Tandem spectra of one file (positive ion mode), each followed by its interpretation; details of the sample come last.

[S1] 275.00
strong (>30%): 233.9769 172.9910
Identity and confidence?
Likely inorganic or metal-containing ion. This scan alone may not settle the call. tR 388 s.

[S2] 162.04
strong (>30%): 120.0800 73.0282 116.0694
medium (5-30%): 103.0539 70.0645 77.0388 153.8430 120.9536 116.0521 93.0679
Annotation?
Low-mass fragments fit 73.0282 C3H5O2+. Formula: undetermined. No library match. tR 389 s.

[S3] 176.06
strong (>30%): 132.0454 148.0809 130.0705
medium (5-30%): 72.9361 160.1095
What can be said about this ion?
Likely inorganic or metal-containing ion. This scan alone may not settle the call. tR 389 s.

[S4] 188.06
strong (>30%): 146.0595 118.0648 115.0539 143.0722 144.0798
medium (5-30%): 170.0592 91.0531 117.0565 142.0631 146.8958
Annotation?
Likely inorganic or metal-containing ion. This scan alone may not settle the call. tR 389 s.

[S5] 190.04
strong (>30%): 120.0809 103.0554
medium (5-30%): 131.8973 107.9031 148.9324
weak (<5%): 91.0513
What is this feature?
Likely inorganic or metal-containing ion. This scan alone may not settle the call. tR 389 s.

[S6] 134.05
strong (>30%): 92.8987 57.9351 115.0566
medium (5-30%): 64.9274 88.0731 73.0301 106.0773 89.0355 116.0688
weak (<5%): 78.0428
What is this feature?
Likely inorganic or metal-containing ion. This scan alone may not settle the call. tR 389 s.

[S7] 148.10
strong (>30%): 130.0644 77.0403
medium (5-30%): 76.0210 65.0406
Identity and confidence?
Likely inorganic or metal-containing ion. This scan alone may not settle the call. tR 389 s.

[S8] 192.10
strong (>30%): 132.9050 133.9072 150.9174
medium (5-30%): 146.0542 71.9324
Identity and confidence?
Likely inorganic or metal-containing ion. This scan alone may not settle the call. The spectrum may be mixed. tR 389 s.

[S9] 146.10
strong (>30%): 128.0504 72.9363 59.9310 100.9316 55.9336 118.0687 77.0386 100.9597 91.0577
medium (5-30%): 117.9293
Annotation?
Likely inorganic or metal-containing ion. This scan alone may not settle the call. tR 390 s.

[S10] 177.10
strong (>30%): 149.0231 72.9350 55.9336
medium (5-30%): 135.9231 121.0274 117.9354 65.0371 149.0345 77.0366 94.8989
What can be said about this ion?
Likely inorganic or metal-containing ion. This scan alone may not settle the call. tR 390 s.

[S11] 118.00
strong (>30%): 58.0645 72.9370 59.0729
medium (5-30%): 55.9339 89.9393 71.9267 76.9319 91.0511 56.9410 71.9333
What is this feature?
Likely inorganic or metal-containing ion. tR 390 s.

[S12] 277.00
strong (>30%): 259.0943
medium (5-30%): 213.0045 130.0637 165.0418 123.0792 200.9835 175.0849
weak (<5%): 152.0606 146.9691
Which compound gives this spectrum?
Likely inorganic or metal-containing ion. This scan alone may not settle the call. tR 390 s.

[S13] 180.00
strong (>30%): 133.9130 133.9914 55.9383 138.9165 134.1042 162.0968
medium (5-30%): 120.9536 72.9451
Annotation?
Likely inorganic or metal-containing ion. This scan alone may not settle the call. tR 390 s.

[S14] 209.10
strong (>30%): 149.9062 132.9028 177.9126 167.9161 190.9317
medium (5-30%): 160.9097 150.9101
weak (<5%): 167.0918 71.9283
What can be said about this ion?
Likely inorganic or metal-containing ion. tR 391 s.

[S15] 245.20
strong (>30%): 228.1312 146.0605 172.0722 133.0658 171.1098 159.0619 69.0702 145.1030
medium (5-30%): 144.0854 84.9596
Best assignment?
Likely inorganic or metal-containing ion. This scan alone may not settle the call. tR 391 s.

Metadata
Organism or sample type: Mus musculus
Acquired on: ABI Sciex 5600 TripleTOF
Treatment: none (chow diet)
Material: serum
Genotype: Ahr knockout (Ahr-/-)
Run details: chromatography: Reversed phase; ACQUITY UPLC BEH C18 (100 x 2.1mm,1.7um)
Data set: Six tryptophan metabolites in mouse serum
